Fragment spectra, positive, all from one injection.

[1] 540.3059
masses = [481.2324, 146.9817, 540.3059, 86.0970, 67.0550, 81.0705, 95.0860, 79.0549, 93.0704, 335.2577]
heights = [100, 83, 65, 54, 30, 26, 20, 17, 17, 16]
assignment = ["C23H39NaO7P+ (C3H9N lost)", "C2H5NaO4P+", "C26H48NNaO7P+ precursor", "C5H12N+", "C5H7+", "C6H9+", "C7H11+", "C6H7+", "C7H9+", ""]
Tentatively the lipid LPC 18:3 (C26H48NO7P, [M+Na]+). (p = 0.62). Energy setting: 27.5.

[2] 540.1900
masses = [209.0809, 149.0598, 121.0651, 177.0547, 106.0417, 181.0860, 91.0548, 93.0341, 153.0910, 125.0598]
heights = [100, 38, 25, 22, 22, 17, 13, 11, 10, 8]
Formula candidates: C25H34NO10S+, score 0.31; C19H35NNaO15+, score 0.13. Fragments with one fitting formula: 125.0598 C7H9O2+, 121.0651 C8H9O+, 93.0341 C6H5O+, 91.0548 C7H7+. Energy setting: 27.5.

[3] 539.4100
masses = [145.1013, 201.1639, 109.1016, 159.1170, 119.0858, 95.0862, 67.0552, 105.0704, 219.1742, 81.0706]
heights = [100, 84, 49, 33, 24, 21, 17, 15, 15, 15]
assignment = ["C11H13+", "C15H21+", "C8H13+", "C12H15+", "C9H11+", "C7H11+", "C5H7+", "C8H9+", "C15H23O+", "C6H9+"]
Best ion formula, uncertain: C35H55O4+. (p = 0.86). Energy setting: 27.5.

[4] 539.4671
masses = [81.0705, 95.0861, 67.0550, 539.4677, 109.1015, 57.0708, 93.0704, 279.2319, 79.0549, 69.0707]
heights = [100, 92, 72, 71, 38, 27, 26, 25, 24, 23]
assignment = ["C6H9+", "C7H11+", "C5H7+", "C33H63O5+ precursor", "C8H13+", "C4H9+", "C7H9+", "C18H31O2+", "C6H7+", "C5H9+"]
Ion C33H63O5+, likely [M+H]+ of C33H62O5; structure open. (p = 0.75). Energy setting: 27.5.

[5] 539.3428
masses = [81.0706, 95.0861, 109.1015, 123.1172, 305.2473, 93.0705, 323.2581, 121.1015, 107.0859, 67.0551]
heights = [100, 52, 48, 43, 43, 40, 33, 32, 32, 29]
Fragments with one fitting formula: 123.1172 C9H15+, 121.1015 C9H13+, 109.1015 C8H13+, 107.0859 C8H11+, 95.0861 C7H11+, 93.0705 C7H9+, 81.0706 C6H9+. Energy setting: 27.5.

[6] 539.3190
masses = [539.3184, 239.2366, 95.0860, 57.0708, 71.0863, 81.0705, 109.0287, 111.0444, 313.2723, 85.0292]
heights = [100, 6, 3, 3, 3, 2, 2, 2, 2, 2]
Fragments with one fitting formula: 111.0444 C6H7O2+, 109.0287 C6H5O2+, 95.0860 C7H11+, 81.0705 C6H9+, 71.0863 C5H11+. Energy setting: 27.5.

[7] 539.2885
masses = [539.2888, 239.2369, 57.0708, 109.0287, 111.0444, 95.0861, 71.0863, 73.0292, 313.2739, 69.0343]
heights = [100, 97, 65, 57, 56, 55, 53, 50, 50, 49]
Fragments with one fitting formula: 111.0444 C6H7O2+, 109.0287 C6H5O2+, 95.0861 C7H11+, 73.0292 C3H5O2+, 71.0863 C5H11+. Energy setting: 27.5.

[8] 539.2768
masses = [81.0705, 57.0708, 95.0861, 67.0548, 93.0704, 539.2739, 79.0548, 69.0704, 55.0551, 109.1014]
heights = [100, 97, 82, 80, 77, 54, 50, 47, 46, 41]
Fragments with one fitting formula: 109.1014 C8H13+, 95.0861 C7H11+, 93.0704 C7H9+, 81.0705 C6H9+, 79.0548 C6H7+, 69.0704 C5H9+, 67.0548 C5H7+. Energy setting: 27.5.

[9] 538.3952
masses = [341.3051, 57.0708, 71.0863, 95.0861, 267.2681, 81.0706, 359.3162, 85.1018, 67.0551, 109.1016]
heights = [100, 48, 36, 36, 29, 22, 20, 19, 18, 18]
assignment = ["C21H41O3+ (C6H15NO6 lost)", "C4H9+", "C5H11+", "C7H11+", "C18H35O+", "C6H9+", "C21H43O4+ (C6H13NO5 lost)", "C6H13+", "C5H7+", "C8H13+"]
Probably MGMG 18:0, C27H52O9, as [M+NH4]+. (p = 0.83). Energy setting: 27.5.

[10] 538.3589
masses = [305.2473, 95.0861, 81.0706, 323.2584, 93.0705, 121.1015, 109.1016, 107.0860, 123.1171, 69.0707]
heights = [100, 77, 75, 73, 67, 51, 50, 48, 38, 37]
assignment = ["", "C7H11+", "C6H9+", "", "C7H9+", "C9H13+", "C8H13+", "C8H11+", "C9H15+", "C5H9+"]
Ion C26H52NO10+, likely [M+NH4]+ of C26H48O10; structure open. (p = 0.87). Energy setting: 27.5.

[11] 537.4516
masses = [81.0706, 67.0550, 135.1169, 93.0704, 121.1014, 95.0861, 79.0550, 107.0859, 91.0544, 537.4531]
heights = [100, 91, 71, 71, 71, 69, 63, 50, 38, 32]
assignment = ["C6H9+", "C5H7+", "C10H15+", "C7H9+", "C9H13+", "C7H11+", "C6H7+", "C8H11+", "C7H7+", "C33H61O5+ precursor"]
Best ion formula, uncertain: C33H61O5+. (p = 0.80). Energy setting: 27.5.

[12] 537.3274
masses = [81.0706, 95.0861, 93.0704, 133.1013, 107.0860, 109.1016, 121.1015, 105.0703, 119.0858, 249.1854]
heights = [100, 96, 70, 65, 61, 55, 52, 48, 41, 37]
Formula candidates: C26H49O11+, score 0.80. Top candidate: [M+H]+ of C26H48O11. If C26H49O11+: peaks explained: 249.1854 C16H25O2+, 133.1013 C10H13+, 121.1015 C9H13+, 119.0858 C9H11+, 109.1016 C8H13+, 107.0860 C8H11+, 105.0703 C8H9+, 95.0861 C7H11+, 93.0704 C7H9+, 81.0706 C6H9+. Energy setting: 27.5.

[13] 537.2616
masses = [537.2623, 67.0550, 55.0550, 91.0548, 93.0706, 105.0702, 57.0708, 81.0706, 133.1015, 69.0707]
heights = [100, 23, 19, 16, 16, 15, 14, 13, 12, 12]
Fragments with one fitting formula: 133.1015 C10H13+, 105.0702 C8H9+, 93.0706 C7H9+, 91.0548 C7H7+, 81.0706 C6H9+, 67.0550 C5H7+. Possible markers: 91.0548 (benzyl or tropylium). Energy setting: 27.5.

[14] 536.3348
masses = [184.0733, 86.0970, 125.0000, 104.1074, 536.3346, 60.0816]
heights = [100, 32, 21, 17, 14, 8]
assignment = ["C5H15NO4P+", "C5H12N+", "C2H6O4P+", "C5H14NO+", "C26H51NO8P+ precursor", "C3H10N+"]
Tentatively the lipid LPC 18:2;O (C26H50NO8P, [M+H]+). (p = 0.94). Energy setting: 27.5.

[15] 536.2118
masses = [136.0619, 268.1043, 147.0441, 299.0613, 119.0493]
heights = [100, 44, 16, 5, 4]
Formula candidates: C25H31N5NaO7+, score 0.11. Fragments with one fitting formula: 136.0619 C5H6N5+. Possible markers: 136.0619 (protonated adenine). Energy setting: 27.5.

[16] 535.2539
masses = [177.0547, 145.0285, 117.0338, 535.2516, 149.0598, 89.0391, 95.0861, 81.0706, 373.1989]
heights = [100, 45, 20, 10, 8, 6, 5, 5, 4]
assignment = ["C10H9O3+", "C9H5O2+", "C8H5O+", "C28H39O10+ precursor", "C9H9O2+", "C7H5+", "C7H11+", "C6H9+", ""]
Best ion formula, uncertain: C28H39O10+. (p = 0.63). Energy setting: 27.5.

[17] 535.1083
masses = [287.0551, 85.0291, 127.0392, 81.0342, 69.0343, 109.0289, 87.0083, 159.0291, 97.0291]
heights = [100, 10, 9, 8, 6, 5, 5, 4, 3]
assignment = ["C15H11O6+", "C4H5O2+", "C6H7O3+", "C5H5O+", "C4H5O+", "C6H5O2+", "C3H3O3+", "C6H7O5+", ""]
[M+H]+ of C24H22O14; probably UNII-Y21Y84KXUM, O=C(O)CC(=O)OCC1OC(Oc2c(-c3ccc(O)cc3)oc3cc(O)cc(O)c3c2=O)C(O)C(O)C1O or a near isomer. (p = 0.76). Energy setting: 27.5.
Candidates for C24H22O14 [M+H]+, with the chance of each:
- UNII-Y21Y84KXUM, O=C(O)CC(=O)OCC1OC(Oc2c(-c3ccc(O)cc3)oc3cc(O)cc(O)c3c2=O)C(O)C(O)C1O: 0.76
- not listed: 0.24

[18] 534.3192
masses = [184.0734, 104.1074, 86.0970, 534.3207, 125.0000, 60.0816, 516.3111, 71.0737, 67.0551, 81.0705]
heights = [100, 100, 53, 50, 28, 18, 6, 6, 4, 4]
assignment = ["C5H15NO4P+", "C5H14NO+", "C5H12N+", "C26H49NO8P+ precursor", "C2H6O4P+", "C3H10N+", "C26H47NO7P+ (H2O lost)", "", "C5H7+", "C6H9+"]
Probably PC 18:2, C26H48NO8P, as [M+H]+. (p = 0.86). Energy setting: 27.5.

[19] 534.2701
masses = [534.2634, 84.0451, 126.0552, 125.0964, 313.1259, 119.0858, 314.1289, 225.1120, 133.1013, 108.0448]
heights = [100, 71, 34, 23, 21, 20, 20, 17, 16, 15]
Fragments with one fitting formula: 133.1013 C10H13+, 126.0552 C6H8NO2+, 125.0964 C8H13O+, 119.0858 C9H11+, 108.0448 C6H6NO+, 84.0451 C4H6NO+. Possible markers: 84.0451 (glutamate or glutamine fragment). Energy setting: 27.5.

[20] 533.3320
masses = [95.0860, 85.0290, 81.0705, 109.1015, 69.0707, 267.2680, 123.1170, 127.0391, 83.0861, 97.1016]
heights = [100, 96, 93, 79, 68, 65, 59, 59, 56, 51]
assignment = ["C7H11+", "C4H5O2+", "C6H9+", "C8H13+", "C5H9+", "C18H35O+", "C9H15+", "C6H7O3+", "C6H11+", "C7H13+"]
Best ion formula, uncertain: C27H49O10+. (p = 0.76). Energy setting: 27.5.

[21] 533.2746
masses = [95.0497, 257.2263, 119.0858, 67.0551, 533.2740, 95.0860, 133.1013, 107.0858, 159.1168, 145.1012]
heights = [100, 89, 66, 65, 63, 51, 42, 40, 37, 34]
assignment = ["C6H7O+", "C19H29+", "C9H11+", "C5H7+", "C29H41O9+ precursor", "C7H11+", "C10H13+", "C8H11+", "C12H15+", "C11H13+"]
Best ion formula, uncertain: C29H41O9+. (p = 0.82). Energy setting: 27.5.

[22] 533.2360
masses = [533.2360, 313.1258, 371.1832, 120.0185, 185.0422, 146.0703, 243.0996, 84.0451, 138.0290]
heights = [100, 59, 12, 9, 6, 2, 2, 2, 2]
assignment = ["C26H38NaO10+ precursor", "C13H22NaO7+", "C20H28NaO5+ (C6H10O5 lost)", "", "C6H10NaO5+", "", "C13H16NaO3+", "", ""]
Best ion formula, uncertain: C26H38NaO10+. (p = 0.51). Energy setting: 27.5.

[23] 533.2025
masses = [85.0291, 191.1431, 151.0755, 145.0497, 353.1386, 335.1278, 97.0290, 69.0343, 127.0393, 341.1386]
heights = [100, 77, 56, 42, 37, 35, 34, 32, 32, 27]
assignment = ["C4H5O2+", "C13H19O+", "C9H11O2+", "C6H9O4+", "C21H21O5+ (C6H12O6 lost)", "C21H19O4+ (C6H14O7 lost)", "C5H5O2+", "C4H5O+", "C6H7O3+", "C20H21O5+ (C7H12O6 lost)"]
Best ion formula, uncertain: C27H33O11+. (p = 0.70). Energy setting: 27.5.

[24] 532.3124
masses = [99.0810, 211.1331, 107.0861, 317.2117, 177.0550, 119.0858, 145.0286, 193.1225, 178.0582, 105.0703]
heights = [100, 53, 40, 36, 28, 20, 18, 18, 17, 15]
Fragments with one fitting formula: 119.0858 C9H11+, 107.0861 C8H11+, 105.0703 C8H9+, 99.0810 C6H11O+. Energy setting: 27.5.

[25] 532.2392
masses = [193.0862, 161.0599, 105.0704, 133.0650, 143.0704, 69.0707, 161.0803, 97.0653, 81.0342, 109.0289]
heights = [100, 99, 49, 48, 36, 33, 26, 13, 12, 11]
assignment = ["C11H13O3+", "C10H9O2+", "C8H9+", "C9H9O+", "C7H11O3+", "C5H9+", "C7H13O4+", "C6H9O+", "C5H5O+", "C6H5O2+"]
Best ion formula, uncertain: C24H38NO12+. (p = 0.83). Energy setting: 27.5.

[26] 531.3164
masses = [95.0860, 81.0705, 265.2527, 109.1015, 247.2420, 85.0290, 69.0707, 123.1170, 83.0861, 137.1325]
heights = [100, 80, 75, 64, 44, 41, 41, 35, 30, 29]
Formula candidates: C27H47O10+, score 0.79. Top candidate: [M+H]+ of C27H46O10. If C27H47O10+: main product ions: 265.2527 C18H33O+, 247.2420 C18H31+, 137.1325 C10H17+, 123.1170 C9H15+, 109.1015 C8H13+, 95.0860 C7H11+, 85.0290 C4H5O2+, 83.0861 C6H11+, 81.0705 C6H9+, 69.0707 C5H9+. Energy setting: 27.5.

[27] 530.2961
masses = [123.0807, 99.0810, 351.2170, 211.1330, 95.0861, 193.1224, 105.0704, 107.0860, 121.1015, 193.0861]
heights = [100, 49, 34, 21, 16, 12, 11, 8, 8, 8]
assignment = ["C8H11O+", "C6H11O+", "C20H31O5+ (C6H13NO5 lost)", "C12H19O3+", "C7H11+", "C12H17O2+", "C8H9+", "C8H11+", "C9H13+", "C11H13O3+"]
Ion C26H44NO10+, likely [M+NH4]+ of C26H40O10; structure open. (p = 0.81). Energy setting: 27.5.

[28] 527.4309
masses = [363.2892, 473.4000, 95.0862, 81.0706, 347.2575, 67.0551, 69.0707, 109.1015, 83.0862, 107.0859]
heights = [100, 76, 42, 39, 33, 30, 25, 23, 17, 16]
Formula candidates: C31H59O6+, score 0.47. Precursor loses 3 H2O to 473.4000. Fragments with one fitting formula: 109.1015 C8H13+, 107.0859 C8H11+, 95.0862 C7H11+, 83.0862 C6H11+, 81.0706 C6H9+, 69.0707 C5H9+. Energy setting: 27.5.

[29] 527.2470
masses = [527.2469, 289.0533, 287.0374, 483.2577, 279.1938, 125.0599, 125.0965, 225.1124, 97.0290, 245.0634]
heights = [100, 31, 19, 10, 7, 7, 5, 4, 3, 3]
assignment = ["C24H40NaO11+ precursor", "C9H14NaO9+", "C9H12NaO9+", "C23H40NaO9+ (CO2 lost)", "C15H28NaO3+", "C7H9O2+", "C8H13O+", "C12H17O4+", "C5H5O2+", "C8H14NaO7+"]
Ion C24H40NaO11+, likely [M+Na]+ of C24H40O11; structure open. (p = 0.88). Energy setting: 27.5.

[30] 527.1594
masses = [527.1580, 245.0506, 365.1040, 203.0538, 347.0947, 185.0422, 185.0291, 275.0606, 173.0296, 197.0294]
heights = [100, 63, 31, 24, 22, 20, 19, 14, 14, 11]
assignment = ["C18H32NaO16+ precursor", "C6H13O10+", "", "C6H12NaO6+", "C12H20NaO10+ (C6H12O6 lost)", "C6H10NaO5+", "C4H9O8+", "C7H15O11+", "C3H9O8+", "C5H9O8+"]
Best ion formula, uncertain: C18H32NaO16+. Likely class: Organooxygen compounds. (p = 0.86). Energy setting: 27.5.

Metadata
Species named by the depositors: Solidago canadensis
MS platform: Q Exactive
Project: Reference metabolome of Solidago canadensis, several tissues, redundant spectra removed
